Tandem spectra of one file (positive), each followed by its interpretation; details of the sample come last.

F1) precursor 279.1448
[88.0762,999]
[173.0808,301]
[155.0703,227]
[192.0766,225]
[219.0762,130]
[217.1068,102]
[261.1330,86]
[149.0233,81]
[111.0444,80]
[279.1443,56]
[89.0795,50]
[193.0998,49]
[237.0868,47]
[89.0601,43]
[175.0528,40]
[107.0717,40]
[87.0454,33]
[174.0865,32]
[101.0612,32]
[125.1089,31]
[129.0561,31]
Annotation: C13H19N4O3+; most likely C13H18N4O3 as [M+H]+. No structure assigned. Elutes at 124 s.
Annotated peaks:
  88.0762 C4H10NO+
  107.0717 C4H11O3+
  111.0444 C6H7O2+
  149.0233 C8H5O3+
  175.0528 C9H7N2O2+
  192.0766 C9H10N3O2+ (C4H9NO lost)
  193.0998 C10H13N2O2+ (C3H6N2O lost)
  217.1068 C11H13N4O+ (C2H6O2 lost)
  219.0762 C11H11N2O3+ (C2H8N2 lost)
  261.1330 C13H17N4O2+ (H2O lost)
  279.1443 precursor

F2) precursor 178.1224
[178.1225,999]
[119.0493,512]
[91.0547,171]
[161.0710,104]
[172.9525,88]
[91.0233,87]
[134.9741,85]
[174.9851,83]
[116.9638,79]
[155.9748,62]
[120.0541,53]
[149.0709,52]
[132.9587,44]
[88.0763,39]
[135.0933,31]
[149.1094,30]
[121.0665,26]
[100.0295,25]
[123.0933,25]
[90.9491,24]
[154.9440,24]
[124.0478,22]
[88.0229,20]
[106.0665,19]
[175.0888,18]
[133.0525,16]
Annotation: Composition C11H16NO+; not identified further. Elutes at 117 s.

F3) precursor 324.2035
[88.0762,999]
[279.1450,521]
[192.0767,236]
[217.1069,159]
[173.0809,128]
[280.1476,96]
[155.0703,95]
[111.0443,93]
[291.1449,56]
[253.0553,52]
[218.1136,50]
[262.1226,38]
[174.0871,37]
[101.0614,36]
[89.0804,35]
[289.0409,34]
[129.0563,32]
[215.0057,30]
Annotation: Tentative composition C14H30NO7+. A better scan would help confirm this. Elutes at 115 s.
Annotated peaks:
  111.0443 C6H7O2+
  279.1450 C12H23O7+ (C2H7N lost)

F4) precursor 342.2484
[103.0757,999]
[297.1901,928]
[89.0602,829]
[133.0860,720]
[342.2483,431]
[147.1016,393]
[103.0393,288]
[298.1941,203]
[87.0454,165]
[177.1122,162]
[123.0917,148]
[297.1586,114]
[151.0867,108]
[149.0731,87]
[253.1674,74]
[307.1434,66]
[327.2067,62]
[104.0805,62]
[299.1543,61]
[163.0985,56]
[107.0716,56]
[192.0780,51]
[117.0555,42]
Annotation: Tentative composition C15H36NO7+. A better scan would help confirm this. Elutes at 120 s.
Annotated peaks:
  87.0454 C4H7O2+
  89.0602 C4H9O2+
  103.0393 C4H7O3+
  103.0757 C5H11O2+
  107.0716 C4H11O3+
  117.0555 C5H9O3+
  147.1016 C7H15O3+
  163.0985 C7H15O4+
  177.1122 C8H17O4+
  253.1674 C11H25O6+ (C4H11NO lost)
  297.1901 C13H29O7+ (C2H7N lost)
  342.2483 precursor

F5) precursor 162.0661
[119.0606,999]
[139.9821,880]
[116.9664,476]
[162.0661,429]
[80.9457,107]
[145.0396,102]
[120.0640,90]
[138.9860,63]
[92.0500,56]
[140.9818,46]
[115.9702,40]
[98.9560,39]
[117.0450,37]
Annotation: C8H8N3O+; most likely C8H7N3O as [M+H]+. No structure assigned. Elutes at 114 s.

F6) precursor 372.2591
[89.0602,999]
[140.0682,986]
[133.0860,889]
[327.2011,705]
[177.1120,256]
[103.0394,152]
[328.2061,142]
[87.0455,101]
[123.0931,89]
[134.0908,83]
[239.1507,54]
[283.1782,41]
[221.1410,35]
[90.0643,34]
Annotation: C16H38NO8+; most likely C16H34O8 as [M+NH4]+. No structure assigned. A better scan would help confirm this. Elutes at 115 s.
Ranked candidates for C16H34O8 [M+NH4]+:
  CCOCCOCCOCCOCCOCCOCCOCCO 0.16
  none of these 0.84
Annotated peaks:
  87.0455 C4H7O2+
  89.0602 C4H9O2+
  103.0394 C4H7O3+
  177.1120 C8H17O4+
  239.1507 C10H23O6+
  283.1782 C12H27O7+ (C4H11NO lost)
  327.2011 C14H31O8+ (C2H7N lost)

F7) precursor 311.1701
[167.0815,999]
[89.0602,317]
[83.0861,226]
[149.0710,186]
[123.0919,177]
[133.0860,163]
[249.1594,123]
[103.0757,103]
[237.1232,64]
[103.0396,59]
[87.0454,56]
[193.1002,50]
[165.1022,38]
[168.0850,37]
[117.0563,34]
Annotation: Tentative composition C13H27O8+. Much of the strong signal is not assigned to this ion. Elutes at 122 s.

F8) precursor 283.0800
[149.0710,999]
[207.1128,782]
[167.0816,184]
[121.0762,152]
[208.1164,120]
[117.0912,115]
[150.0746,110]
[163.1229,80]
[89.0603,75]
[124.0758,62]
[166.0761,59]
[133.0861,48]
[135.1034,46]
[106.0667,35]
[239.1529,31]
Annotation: Tentative composition C12H12N4NaO3+. This ion alone may not settle the call. Elutes at 130 s.
Annotated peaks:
  121.0762 C7H9N2+
  124.0758 C7H10NO+
  149.0710 C8H9N2O+
  167.0816 C8H11N2O2+

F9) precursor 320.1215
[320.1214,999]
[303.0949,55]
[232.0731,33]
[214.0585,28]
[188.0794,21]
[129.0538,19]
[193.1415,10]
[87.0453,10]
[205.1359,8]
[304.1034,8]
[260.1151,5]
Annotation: C13H19N3NaO5+; most likely C13H19N3O5 as [M+Na]+. No structure assigned. Elutes at 130 s.
Annotated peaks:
  87.0453 C4H7O2+
  188.0794 C8H11N3NaO+
  205.1359 C12H17N2O+
  214.0585 C9H9N3NaO2+
  232.0731 C11H10N3O3+ (C2H9NaO2 lost)
  303.0949 C13H16N2NaO5+ (NH3 lost)
  320.1214 precursor

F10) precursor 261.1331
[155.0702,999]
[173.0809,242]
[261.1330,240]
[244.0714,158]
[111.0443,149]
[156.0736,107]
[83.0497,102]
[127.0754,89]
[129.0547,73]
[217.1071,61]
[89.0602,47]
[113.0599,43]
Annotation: Tentative composition C12H21O6+. Elutes at 129 s.
Ranked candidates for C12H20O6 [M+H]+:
  1,4,7,10-tetraoxacyclohexadecane-11,16-dione, O=C1CCCCC(=O)OCCOCCOCCO1 0.48
  none of these 0.52
Annotated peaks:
  83.0497 C5H7O+
  89.0602 C4H9O2+
  111.0443 C6H7O2+
  113.0599 C6H9O2+
  127.0754 C7H11O2+
  129.0547 C6H9O3+
  217.1071 C10H17O5+ (C2H4O lost)
  261.1330 precursor

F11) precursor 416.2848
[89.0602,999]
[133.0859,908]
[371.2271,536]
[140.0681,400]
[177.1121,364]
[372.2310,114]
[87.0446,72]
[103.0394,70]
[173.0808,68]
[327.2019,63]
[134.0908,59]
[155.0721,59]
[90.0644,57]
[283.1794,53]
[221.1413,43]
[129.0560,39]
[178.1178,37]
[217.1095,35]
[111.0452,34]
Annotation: C18H42NO9+; most likely C18H38O9 as [M+NH4]+. No structure assigned. Class: Organooxygen compounds. Elutes at 123 s.
Ranked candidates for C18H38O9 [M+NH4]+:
  3,6,9,12,15,18,21,24-octaoxahexacosan-1-ol, CCOCCOCCOCCOCCOCCOCCOCCOCCO 0.41
  none of these 0.59
Annotated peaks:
  87.0446 C4H7O2+
  89.0602 C4H9O2+
  103.0394 C4H7O3+
  177.1121 C8H17O4+
  327.2019 C14H31O8+ (C4H11NO lost)
  371.2271 C16H35O9+ (C2H7N lost)

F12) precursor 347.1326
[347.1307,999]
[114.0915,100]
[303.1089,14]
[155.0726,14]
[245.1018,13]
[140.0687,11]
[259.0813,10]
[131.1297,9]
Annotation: Tentative composition C13H24NaO9+. This ion alone may not settle the call. Elutes at 119 s.

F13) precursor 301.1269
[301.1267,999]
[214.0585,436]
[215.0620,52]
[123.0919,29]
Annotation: [M+Na]+ of C12H22O7; a weak lead is O=C(CCCCC(=O)OCCOCCO)OCCO or something close to it. This ion alone may not settle the call. Elutes at 118 s.

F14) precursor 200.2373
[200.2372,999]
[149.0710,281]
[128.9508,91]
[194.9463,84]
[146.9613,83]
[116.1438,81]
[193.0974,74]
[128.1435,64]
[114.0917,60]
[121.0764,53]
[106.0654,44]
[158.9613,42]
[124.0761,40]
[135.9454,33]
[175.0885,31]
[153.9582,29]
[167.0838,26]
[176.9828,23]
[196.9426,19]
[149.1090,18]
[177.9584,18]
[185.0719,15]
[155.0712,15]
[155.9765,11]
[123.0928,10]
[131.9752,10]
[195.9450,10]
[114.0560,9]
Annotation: Tentative composition C13H30N+. A better scan would help confirm this. Elutes at 131 s.

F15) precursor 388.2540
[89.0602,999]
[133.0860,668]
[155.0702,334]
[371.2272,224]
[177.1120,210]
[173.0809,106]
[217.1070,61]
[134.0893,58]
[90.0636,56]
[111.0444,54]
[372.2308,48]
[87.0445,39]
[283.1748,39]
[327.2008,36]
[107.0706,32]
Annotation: Tentatively Octaethylene glycol, OCCOCCOCCOCCOCCOCCOCCOCCO (C16H34O9, [M+NH4]+). Elutes at 122 s.
Ranked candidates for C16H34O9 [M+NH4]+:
  Octaethylene glycol, OCCOCCOCCOCCOCCOCCOCCOCCO 0.54
  none of these 0.46
Annotated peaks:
  89.0602 C4H9O2+
  111.0444 C6H7O2+
  177.1120 C8H17O4+
  371.2272 C16H35O9+ (NH3 lost)

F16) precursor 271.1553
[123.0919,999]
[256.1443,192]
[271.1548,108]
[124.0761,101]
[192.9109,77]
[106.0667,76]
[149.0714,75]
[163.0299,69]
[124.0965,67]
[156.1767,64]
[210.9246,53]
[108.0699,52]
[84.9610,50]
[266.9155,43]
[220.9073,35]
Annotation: Tentative composition C15H19N4O+. Elutes at 127 s.
Ranked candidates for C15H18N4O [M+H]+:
  1,3-bis(5-amino-2-methylphenyl)urea, Cc1ccc(N)cc1NC(=O)Nc1cc(N)ccc1C 0.23
  1,3-bis(3-amino-4-methylphenyl)urea, Cc1ccc(NC(=O)Nc2ccc(C)c(N)c2)cc1N 0.07
  none of these 0.70
Annotated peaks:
  106.0667 C7H8N+
  123.0919 C7H11N2+
  124.0761 C7H10NO+
  149.0714 C8H9N2O+
  271.1548 precursor

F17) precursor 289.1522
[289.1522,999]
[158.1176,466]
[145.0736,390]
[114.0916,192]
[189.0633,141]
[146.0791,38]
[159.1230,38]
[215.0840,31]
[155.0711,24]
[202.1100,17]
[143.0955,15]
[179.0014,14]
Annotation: Tentative composition C14H22N2NaO3+. This ion alone may not settle the call. Elutes at 123 s.
Annotated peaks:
  114.0916 C6H12NO+
  145.0736 C7H10N2Na+
  158.1176 C8H16NO2+
  189.0633 C8H10N2NaO2+
  289.1522 precursor

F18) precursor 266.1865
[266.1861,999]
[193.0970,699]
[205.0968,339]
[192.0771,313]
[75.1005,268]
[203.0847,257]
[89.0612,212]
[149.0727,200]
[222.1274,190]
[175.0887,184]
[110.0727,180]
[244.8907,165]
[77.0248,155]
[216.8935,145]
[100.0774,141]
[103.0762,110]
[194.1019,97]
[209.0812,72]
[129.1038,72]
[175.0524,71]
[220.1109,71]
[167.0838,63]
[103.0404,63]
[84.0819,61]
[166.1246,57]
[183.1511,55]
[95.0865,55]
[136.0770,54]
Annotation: Composition C14H24N3O2+; not identified further. A better scan would help confirm this. Elutes at 117 s.

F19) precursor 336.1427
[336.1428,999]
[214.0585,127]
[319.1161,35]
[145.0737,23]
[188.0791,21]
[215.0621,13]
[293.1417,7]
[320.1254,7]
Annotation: C16H19N5NaO2+; most likely C16H19N5O2 as [M+Na]+. No structure assigned. Elutes at 131 s.
Annotated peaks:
  188.0791 C8H11N3NaO+
  214.0585 C9H9N3NaO2+
  293.1417 C15H18N4NaO+ (HNCO lost)
  319.1161 C16H16N4NaO2+ (NH3 lost)
  336.1428 precursor

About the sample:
Sample origin: Homo sapiens
Instrument: Q Exactive
Preparation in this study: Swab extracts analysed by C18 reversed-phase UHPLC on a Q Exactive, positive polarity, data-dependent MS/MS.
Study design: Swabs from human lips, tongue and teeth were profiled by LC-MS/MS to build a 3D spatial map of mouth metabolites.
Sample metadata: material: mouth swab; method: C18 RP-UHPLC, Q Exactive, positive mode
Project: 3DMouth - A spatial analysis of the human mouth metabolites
Tags: Human, Swab, Mouth, Teeth
Repository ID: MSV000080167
